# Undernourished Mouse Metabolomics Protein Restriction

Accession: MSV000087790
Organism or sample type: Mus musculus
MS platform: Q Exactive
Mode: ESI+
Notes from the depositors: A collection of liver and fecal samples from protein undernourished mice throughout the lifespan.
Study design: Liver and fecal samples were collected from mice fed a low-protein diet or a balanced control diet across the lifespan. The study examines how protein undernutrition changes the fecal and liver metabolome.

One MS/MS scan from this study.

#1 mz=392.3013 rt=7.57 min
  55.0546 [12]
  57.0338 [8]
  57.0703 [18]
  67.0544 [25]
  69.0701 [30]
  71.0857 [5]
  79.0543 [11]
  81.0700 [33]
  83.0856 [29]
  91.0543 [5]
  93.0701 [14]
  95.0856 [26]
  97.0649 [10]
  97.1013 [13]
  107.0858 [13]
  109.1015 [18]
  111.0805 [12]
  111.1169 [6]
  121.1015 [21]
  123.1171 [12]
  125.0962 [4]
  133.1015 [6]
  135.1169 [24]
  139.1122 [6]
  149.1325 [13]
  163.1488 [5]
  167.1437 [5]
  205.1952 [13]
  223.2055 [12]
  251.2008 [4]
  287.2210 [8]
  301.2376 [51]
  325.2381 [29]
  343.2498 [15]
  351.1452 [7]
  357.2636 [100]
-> Tentatively the lipid MG 17:1;O2 (C20H38O6, [M+NH4]+).
Assigned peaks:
  55.0546 C4H7+
  57.0338 C3H5O+
  57.0703 C4H9+
  67.0544 C5H7+
  69.0701 C5H9+
  71.0857 C5H11+
  79.0543 C6H7+
  81.0700 C6H9+
  83.0856 C6H11+
  91.0543 C7H7+
  93.0701 C7H9+
  95.0856 C7H11+
  97.0649 C6H9O+
  97.1013 C7H13+
  107.0858 C8H11+
  109.1015 C8H13+
  111.0805 C7H11O+
  111.1169 C8H15+
  121.1015 C9H13+
  123.1171 C9H15+
  133.1015 C10H13+
  135.1169 C10H15+
  139.1122 C9H15O+
  149.1325 C11H17+
  163.1488 C12H19+
  167.1437 C11H19O+
  205.1952 C15H25+ (loss of C5H17NO6)
  287.2210 C16H31O4+ (loss of C4H11NO2)
  301.2376 C17H33O4+ (loss of C3H9NO2)
  325.2381 C19H33O4+ (loss of CH9NO2)
  343.2498 C19H35O5+ (loss of CH7NO)
  357.2636 C20H37O5+ (loss of H2O + NH3)
